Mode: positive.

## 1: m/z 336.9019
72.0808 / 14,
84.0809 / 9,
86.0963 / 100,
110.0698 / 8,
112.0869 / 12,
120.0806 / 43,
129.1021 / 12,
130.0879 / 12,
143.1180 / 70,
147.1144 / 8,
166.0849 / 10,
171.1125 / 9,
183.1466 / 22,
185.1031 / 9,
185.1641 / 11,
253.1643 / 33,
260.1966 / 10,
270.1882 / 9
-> By mass alone: 129.1021 C6H13N2O+, 120.0806 C8H10N+, 112.0869 C5H10N3+, 86.0963 C5H12N+, 84.0809 C5H10N+, 72.0808 C4H10N+. Possible markers: 120.0806 (phenylalanine immonium), 86.0963 (leucine or isoleucine immonium). tR 3.8 min.

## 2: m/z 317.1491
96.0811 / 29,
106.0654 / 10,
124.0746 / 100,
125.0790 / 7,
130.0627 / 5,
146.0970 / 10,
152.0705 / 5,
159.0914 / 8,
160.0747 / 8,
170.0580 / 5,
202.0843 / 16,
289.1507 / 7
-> By mass alone: 159.0914 C10H11N2+, 106.0654 C7H8N+, 96.0811 C6H10N+. tR 3.9 min.

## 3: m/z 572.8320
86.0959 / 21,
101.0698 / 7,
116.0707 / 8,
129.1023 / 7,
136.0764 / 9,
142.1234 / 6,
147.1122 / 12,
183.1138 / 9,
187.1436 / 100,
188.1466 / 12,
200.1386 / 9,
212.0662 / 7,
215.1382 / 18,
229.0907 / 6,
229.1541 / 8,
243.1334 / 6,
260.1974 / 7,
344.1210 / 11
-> By mass alone: 147.1122 C6H15N2O2+, 129.1023 C6H13N2O+, 116.0707 C5H10NO2+, 86.0959 C5H12N+. Possible markers: 86.0959 (leucine or isoleucine immonium). tR 3.8 min.

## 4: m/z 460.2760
86.0968 / 55 = C5H12N+,
117.0644 / 19,
120.0807 / 23 = C8H10N+,
129.1019 / 18 = C6H13N2O+,
132.1020 / 13 = C6H14NO2+,
136.0755 / 16 = C8H10NO+,
143.1190 / 36,
145.0601 / 100 = C5H9N2O3+,
157.1329 / 24 = C8H17N2O+,
159.0764 / 23 = C6H11N2O3+,
169.1331 / 13 = C9H17N2O+,
171.0764 / 22 = C7H11N2O3+,
171.1127 / 20 = C8H15N2O2+,
189.1236 / 21 = C8H17N2O3+,
201.1242 / 21 = C9H17N2O3+,
216.0980 / 86 = C8H14N3O4+,
245.1848 / 15,
255.1483 / 17
-> C20H38N5O7+; most likely C20H37N5O7 as [M+H]+. No structure assigned. This scan alone may not settle the call. tR 3.6 min.

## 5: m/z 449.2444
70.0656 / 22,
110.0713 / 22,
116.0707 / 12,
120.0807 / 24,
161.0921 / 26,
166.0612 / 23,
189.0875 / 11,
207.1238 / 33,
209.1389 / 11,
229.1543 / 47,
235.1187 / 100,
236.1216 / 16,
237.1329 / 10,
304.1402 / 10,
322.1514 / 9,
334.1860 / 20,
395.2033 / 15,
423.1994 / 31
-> Likely magnesium adduct ion: MgC17H37N4O8+. tR 3.9 min.

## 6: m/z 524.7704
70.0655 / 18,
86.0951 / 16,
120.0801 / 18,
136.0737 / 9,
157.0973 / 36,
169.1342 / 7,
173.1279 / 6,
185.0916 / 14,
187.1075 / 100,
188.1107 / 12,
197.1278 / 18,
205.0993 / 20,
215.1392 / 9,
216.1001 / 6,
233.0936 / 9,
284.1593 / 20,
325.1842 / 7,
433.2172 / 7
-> By mass alone: 173.1279 C8H17N2O2+, 157.0973 C7H13N2O2+, 70.0655 C4H8N+. Possible markers: 70.0655 (proline immonium). tR 3.8 min.

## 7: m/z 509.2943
86.0966 / 26 = C5H12N+,
101.0715 / 5 = C4H9N2O+,
120.0805 / 14 = C8H10N+,
136.0759 / 5 = C8H10NO+,
173.1287 / 5 = C8H17N2O2+,
182.0817 / 6 = C9H12NO3+,
187.1439 / 100 = C9H19N2O2+,
188.0710 / 6 = C11H10NO2+,
188.1466 / 9,
215.1386 / 39 = C10H19N2O3+,
216.1431 / 4,
233.1485 / 5 = C10H21N2O4+,
249.1225 / 11 = C13H17N2O3+,
277.1188 / 6 = C14H17N2O4+,
295.1641 / 15 = C15H23N2O4+,
429.2478 / 4
-> C25H41N4O7+; most likely C25H40N4O7 as [M+H]+. No structure assigned. tR 3.6 min.

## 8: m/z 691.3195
86.0959 / 13 = C5H12N+,
120.0796 / 29,
131.1166 / 13,
136.0769 / 13,
173.0912 / 12 = C7H13N2O3+,
175.0863 / 42 = C10H11N2O+,
217.0973 / 12 = C12H13N2O2+,
219.1337 / 24 = C9H19N2O4+,
222.0766 / 16 = C11H12NO4+,
242.1500 / 34 = C11H20N3O3+,
249.0835 / 12 = C7H13N4O6+,
264.1011 / 18 = C17H14NO2+,
281.1282 / 11 = C17H17N2O2+,
283.1432 / 37 = C17H19N2O2+,
292.0985 / 15 = C6H18N3O10+,
309.1228 / 100 = C18H17N2O3+,
310.1264 / 22,
527.2508 / 11
-> Ion formula probably C33H47N4O12+. This scan alone may not settle the call. tR 3.6 min.

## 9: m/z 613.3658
70.0658 / 4 = C4H8N+,
86.0959 / 9 = C5H12N+,
129.1022 / 4 = C6H13N2O+,
156.1147 / 3,
158.0920 / 5 = C6H12N3O2+,
173.0911 / 3 = C7H13N2O3+,
175.1185 / 13 = C6H15N4O2+,
181.0490 / 3 = C9H9O4+,
187.1450 / 7,
215.1378 / 4,
225.1220 / 4 = C9H15N5O2+•,
271.1783 / 11,
288.2015 / 3,
326.1702 / 8 = C15H24N3O5+,
372.2285 / 4 = C21H30N3O3+,
569.3431 / 6,
611.2742 / 3,
613.3660 / 100 = precursor
-> C27H49N8O8+; most likely C27H48N8O8 as [M+H]+. No structure assigned. Class: Polypeptides. tR 3.6 min.

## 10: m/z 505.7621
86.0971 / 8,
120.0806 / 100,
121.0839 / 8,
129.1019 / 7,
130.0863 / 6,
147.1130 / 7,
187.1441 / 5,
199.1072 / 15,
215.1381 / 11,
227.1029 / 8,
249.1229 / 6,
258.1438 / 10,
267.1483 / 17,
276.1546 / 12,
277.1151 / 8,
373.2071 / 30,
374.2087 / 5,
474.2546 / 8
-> By mass alone: 147.1130 C6H15N2O2+, 130.0863 C6H12NO2+, 129.1019 C6H13N2O+, 120.0806 C8H10N+. Possible markers: 120.0806 (phenylalanine immonium). tR 3.7 min.

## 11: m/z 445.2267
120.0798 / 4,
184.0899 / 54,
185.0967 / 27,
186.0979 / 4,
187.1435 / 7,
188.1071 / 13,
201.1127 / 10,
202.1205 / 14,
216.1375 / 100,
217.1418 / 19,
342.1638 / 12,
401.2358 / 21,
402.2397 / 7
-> Formula candidates: C23H33N4O3S+ (score 0.23, explains 72%). Losses from the precursor: CO2 to 401.2358. tR 3.7 min.

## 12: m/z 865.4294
185.0906 / 18 = C6H11N5O2+•,
215.1384 / 100 = C10H19N2O3+,
300.1188 / 28 = C12H18N3O6+,
302.1706 / 76 = C13H24N3O5+,
346.1370 / 17,
399.1931 / 17,
417.2007 / 19 = C22H29N2O6+,
447.1855 / 48,
448.1899 / 20,
465.1953 / 33,
534.2191 / 25,
536.2714 / 27,
546.2549 / 57,
564.2655 / 40,
615.2809 / 22,
633.2896 / 46 = C33H45O12+,
651.2982 / 63 = C29H43N6O11+,
865.4275 / 46 = precursor
-> Ion formula probably C39H61N8O14+. tR 3.6 min.

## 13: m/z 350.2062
86.0965 / 96 = C5H12N+,
120.0805 / 71 = C8H10N+,
131.0488 / 4 = C9H7O+,
157.1327 / 100 = C8H17N2O+,
158.1367 / 10,
166.0861 / 24 = C9H12NO2+,
185.1268 / 6,
188.0726 / 4,
279.1713 / 5
-> [M+H]+ of C18H27N3O4; probably Ile-Ala-Phe, CCC(C)C(N)C(=O)NC(C)C(=O)NC(Cc1ccccc1)C(=O)O or a near isomer. Class: Polypeptides. tR 3.8 min.
Structure candidates for C18H27N3O4 [M+H]+, most likely first: Ile-Ala-Phe, CCC(C)C(N)C(=O)NC(C)C(=O)NC(Cc1ccccc1)C(=O)O: 0.70; Leu-Ala-Phe, CC(C)CC(N)C(=O)NC(C)C(=O)NC(Cc1ccccc1)C(=O)O: 0.06; other: 0.24

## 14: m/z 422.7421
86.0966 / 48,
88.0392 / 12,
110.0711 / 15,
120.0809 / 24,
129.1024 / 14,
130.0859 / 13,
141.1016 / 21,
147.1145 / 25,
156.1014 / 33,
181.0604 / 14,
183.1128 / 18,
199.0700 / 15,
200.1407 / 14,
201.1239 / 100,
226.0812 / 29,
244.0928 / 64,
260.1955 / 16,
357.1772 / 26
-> By mass alone: 156.1014 C8H14NO2+, 141.1016 C7H13N2O+, 130.0859 C6H12NO2+, 129.1024 C6H13N2O+, 120.0809 C8H10N+, 110.0711 C5H8N3+, 88.0392 C3H6NO2+, 86.0966 C5H12N+. Possible markers: 120.0809 (phenylalanine immonium), 86.0966 (leucine or isoleucine immonium). tR 3.7 min.

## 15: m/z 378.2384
70.0651 / 8 = C4H8N+,
72.0800 / 15 = C4H10N+,
86.0964 / 86 = C5H12N+,
104.0529 / 4,
120.0805 / 100 = C8H10N+,
121.0835 / 11,
130.0647 / 4 = C9H8N+,
166.0847 / 29,
172.1150 / 14,
185.1638 / 85 = C10H21N2O+,
186.1678 / 10,
187.1472 / 4 = C14H19+,
213.1590 / 12 = C11H21N2O2+,
217.1367 / 8,
219.1452 / 6,
233.1645 / 12 = C14H21N2O+,
265.1541 / 7 = C14H21N2O3+,
279.1703 / 20 = C15H23N2O3+ loss of C5H9NO
-> Tentatively Val-Ile-Phe, CCC(C)C(NC(=O)C(N)C(C)C)C(=O)NC(Cc1ccccc1)C(=O)O or a related isomer (C20H31N3O4, [M+H]+). tR 3.9 min.
Structure candidates for C20H31N3O4 [M+H]+, most likely first: Val-Leu-Phe, CC(C)CC(NC(=O)C(N)C(C)C)C(=O)NC(Cc1ccccc1)C(=O)O: 0.19; Val-Ile-Phe, CCC(C)C(NC(=O)C(N)C(C)C)C(=O)NC(Cc1ccccc1)C(=O)O: 0.08; other: 0.73

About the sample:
Organism: Acinonyx jubatus
Acquired on: maXis
Sample: health: healthy; material: feces; method: C18 positive ESI maXis; treatment: original diet (Special Beef)
Dataset: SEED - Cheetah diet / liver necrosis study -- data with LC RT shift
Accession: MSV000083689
